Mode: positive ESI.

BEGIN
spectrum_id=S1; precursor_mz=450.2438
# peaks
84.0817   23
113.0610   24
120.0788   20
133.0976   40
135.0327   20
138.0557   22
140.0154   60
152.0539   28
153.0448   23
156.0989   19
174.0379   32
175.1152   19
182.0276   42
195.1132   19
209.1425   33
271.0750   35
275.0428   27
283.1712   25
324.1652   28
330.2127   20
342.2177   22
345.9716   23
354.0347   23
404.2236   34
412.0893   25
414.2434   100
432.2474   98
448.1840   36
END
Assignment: Small ions: 138.0557 C7H8NO2+. It comes off at 1.2 min.

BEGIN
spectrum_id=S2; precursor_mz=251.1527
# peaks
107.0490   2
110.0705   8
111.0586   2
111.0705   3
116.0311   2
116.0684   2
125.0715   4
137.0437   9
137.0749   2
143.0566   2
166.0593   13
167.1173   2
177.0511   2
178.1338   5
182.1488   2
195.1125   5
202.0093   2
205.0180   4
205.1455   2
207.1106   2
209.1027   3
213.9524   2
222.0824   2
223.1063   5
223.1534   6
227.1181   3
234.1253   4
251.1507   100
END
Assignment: Mass differences fit NH3 to 234.1253. Small ions: 125.0715 C6H9N2O+. It comes off at 1.0 min.

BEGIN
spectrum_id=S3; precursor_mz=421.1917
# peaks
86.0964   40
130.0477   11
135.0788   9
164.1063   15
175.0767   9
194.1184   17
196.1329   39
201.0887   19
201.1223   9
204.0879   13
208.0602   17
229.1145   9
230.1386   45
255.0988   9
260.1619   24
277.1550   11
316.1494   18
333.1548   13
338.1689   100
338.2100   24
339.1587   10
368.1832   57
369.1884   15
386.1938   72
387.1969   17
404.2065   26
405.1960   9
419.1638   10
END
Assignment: Small ions: 86.0964 C5H12N+. Commonly read as 86.0964 (leucine or isoleucine immonium), though other structures fit. It comes off at 0.8 min.

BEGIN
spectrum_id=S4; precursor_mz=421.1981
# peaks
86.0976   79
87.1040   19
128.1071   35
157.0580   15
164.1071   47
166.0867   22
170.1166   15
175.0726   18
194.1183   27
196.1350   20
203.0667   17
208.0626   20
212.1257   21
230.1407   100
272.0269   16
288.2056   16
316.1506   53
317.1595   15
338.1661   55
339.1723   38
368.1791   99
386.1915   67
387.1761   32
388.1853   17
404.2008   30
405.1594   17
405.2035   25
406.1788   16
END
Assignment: Small ions: 166.0867 C9H12NO2+, 164.1071 C10H14NO+, 128.1071 C7H14NO+. It comes off at 1.2 min.

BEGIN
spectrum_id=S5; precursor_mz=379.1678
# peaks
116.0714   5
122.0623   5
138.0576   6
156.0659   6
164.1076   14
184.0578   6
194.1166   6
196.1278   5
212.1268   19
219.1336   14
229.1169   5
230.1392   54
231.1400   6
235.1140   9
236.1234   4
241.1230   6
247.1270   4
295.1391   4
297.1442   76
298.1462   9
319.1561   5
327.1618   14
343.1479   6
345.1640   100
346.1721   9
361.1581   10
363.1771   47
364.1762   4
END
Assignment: Mass differences fit H2O to 361.1581. Small ions: 164.1076 C10H14NO+, 156.0659 C7H10NO3+. It comes off at 0.6 min.

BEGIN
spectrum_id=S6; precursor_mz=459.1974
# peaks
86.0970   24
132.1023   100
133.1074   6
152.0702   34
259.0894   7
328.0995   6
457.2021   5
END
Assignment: Small ions: 132.1023 C6H14NO2+, 86.0970 C5H12N+. Commonly read as 86.0970 (leucine or isoleucine immonium), though other structures fit. It comes off at 0.6 min.

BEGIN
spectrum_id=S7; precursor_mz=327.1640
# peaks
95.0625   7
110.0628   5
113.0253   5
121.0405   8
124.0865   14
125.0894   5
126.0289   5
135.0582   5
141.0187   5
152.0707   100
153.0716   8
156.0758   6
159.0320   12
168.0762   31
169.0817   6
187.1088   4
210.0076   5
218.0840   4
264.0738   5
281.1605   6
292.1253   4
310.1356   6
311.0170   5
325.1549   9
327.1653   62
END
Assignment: Formula candidates: C12H24N4NaO5+ 0.13. Small ions: 141.0187 C6H5O4+. It comes off at 1.1 min.

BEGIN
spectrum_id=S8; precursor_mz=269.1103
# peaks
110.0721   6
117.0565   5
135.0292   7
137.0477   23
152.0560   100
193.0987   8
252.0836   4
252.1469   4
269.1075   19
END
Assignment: Tentative composition C10H18N2NaO5+. Another ion of the same compound would help confirm this. It comes off at 0.6 min.
Fragment ions: 135.0292: C4H7O5+ | 137.0477: C7H7NO2+• | 152.0560: C4H10NO5+

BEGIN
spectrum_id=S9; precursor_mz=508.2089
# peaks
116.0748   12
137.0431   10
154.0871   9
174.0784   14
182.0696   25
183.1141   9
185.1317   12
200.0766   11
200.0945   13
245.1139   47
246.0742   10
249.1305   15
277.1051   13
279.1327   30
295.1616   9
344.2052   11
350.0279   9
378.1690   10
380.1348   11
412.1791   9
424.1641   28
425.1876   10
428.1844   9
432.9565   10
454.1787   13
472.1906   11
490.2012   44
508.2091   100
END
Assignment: Mass differences fit 3 H2O to 454.1787. It comes off at 1.1 min.

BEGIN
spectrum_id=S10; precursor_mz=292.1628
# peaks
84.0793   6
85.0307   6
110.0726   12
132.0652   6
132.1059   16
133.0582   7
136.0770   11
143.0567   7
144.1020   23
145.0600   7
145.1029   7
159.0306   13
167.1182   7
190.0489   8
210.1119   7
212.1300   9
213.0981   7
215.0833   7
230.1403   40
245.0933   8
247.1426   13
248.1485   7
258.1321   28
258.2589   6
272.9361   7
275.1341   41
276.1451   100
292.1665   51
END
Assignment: Mass differences fit CH3NO to 247.1426. Small ions: 167.1182 C9H15N2O+, 144.1020 C7H14NO2+. It comes off at 0.8 min.

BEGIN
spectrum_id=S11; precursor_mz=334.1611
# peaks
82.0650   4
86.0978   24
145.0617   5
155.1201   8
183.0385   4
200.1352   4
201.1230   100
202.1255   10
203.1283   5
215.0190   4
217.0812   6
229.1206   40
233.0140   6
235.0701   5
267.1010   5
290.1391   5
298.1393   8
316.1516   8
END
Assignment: C13H24N3O7+; most likely C13H23N3O7 as [M+H]+. No structure assigned. It comes off at 0.9 min.
Fragment ions: 82.0650: C5H8N+ | 145.0617: C5H9N2O3+ | 201.1230: C9H17N2O3+ | 316.1516: C13H22N3O6+
Structure candidates for C13H23N3O7 [M+H]+, most likely first: Asp-Leu-Ser, CC(C)CC(NC(=O)C(N)CC(=O)O)C(=O)NC(CO)C(=O)O: 0.14 | Asp-Ile-Ser, CCC(C)C(NC(=O)C(N)CC(=O)O)C(=O)NC(CO)C(=O)O: 0.14 | Ser-Ile-Asp, CCC(C)C(NC(=O)C(N)CO)C(=O)NC(CC(=O)O)C(=O)O: 0.09 | Ile-Asp-Ser, CCC(C)C(N)C(=O)NC(CC(=O)O)C(=O)NC(CO)C(=O)O: 0.08 | other: 0.55

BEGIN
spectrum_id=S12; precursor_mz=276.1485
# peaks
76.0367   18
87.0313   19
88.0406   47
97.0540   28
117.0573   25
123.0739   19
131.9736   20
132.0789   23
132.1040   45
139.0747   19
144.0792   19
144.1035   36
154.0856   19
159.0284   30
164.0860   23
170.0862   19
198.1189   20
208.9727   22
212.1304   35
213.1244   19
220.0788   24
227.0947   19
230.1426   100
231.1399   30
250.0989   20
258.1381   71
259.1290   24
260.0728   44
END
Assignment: Mass differences fit H2O to 258.1381, CH2O2 to 230.1426. It comes off at 0.7 min.

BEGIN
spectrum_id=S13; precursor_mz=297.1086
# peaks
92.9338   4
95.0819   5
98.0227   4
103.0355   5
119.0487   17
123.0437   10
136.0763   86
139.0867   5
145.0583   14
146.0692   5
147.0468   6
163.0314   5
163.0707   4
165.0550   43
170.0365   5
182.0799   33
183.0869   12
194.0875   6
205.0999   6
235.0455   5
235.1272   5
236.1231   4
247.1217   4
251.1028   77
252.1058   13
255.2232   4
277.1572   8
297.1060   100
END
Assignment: Formula candidates: C13H17N2O6+ 0.66. Top candidate: [M+H]+ of C13H16N2O6. Under C13H17N2O6+: peaks explained: 251.1028 C12H15N2O4+, 165.0550 C9H9O3+, 163.0707 C5H11N2O4+, 139.0867 C7H11N2O+, 136.0763 C8H10NO+, 123.0437 C7H7O2+, 119.0487 C8H7O+. Mass differences fit CH2O2 to 251.1028. It comes off at 0.9 min.

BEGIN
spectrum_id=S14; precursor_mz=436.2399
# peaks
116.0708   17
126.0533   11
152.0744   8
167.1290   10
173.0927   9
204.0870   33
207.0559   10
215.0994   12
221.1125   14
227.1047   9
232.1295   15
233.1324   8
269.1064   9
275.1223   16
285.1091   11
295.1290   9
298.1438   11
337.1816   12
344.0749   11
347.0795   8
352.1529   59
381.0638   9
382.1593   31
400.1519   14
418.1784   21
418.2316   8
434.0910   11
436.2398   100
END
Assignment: Small ions: 173.0927 C7H13N2O3+, 167.1290 C8H15N4+, 116.0708 C5H10NO2+. It comes off at 0.8 min.

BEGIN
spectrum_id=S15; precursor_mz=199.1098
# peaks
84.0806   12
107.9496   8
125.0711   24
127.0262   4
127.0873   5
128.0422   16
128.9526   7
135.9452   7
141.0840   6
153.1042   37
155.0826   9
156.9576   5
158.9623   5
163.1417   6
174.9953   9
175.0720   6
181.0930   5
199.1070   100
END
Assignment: Mass differences fit CH2O2 to 153.1042. Small ions: 127.0873 C6H11N2O+, 125.0711 C6H9N2O+. It comes off at 0.8 min.

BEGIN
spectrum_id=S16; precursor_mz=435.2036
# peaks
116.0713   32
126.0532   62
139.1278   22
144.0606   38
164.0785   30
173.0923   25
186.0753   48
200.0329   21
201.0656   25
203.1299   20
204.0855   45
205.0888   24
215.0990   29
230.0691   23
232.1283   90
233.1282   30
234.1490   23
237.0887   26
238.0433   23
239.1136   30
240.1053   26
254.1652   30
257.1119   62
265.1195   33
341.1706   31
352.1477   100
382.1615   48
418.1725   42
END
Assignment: Small ions: 173.0923 C7H13N2O3+, 116.0713 C5H10NO2+. It comes off at 0.7 min.

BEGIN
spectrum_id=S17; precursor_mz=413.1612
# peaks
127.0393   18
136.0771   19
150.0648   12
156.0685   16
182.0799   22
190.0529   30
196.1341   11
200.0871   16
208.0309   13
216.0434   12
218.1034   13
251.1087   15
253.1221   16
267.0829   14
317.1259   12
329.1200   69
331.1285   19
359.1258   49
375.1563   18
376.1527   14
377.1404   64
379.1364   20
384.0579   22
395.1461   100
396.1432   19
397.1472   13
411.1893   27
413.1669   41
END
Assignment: Mass differences fit 2 H2O to 377.1404, C6H10O5 to 251.1087. Small ions: 127.0393 C6H7O3+. It comes off at 1.0 min.

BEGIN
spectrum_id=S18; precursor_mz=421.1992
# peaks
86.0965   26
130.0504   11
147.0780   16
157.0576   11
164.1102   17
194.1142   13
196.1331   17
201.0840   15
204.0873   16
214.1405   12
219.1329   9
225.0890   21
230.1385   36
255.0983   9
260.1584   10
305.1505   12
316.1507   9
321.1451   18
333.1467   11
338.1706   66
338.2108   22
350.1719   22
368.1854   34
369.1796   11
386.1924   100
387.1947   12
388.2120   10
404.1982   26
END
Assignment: Small ions: 130.0504 C5H8NO3+, 86.0965 C5H12N+. Commonly read as 86.0965 (leucine or isoleucine immonium), though other structures fit. It comes off at 0.7 min.

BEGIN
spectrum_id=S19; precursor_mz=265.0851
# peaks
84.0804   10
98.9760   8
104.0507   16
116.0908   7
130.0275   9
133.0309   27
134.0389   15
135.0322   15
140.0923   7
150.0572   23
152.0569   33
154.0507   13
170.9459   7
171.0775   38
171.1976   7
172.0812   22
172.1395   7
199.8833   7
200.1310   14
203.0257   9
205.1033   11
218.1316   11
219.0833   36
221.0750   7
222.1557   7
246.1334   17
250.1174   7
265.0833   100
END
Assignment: Small ions: 84.0804 C5H10N+. Commonly read as 84.0804 (lysine or pipecolate immonium), though other structures fit. It comes off at 0.7 min.

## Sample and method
Organism: Homo sapiens
Acquired on: maXis impact HD
Run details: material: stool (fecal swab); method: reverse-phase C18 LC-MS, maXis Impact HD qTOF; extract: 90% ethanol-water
Data set: American Gut Phase 1 - Metabolomics
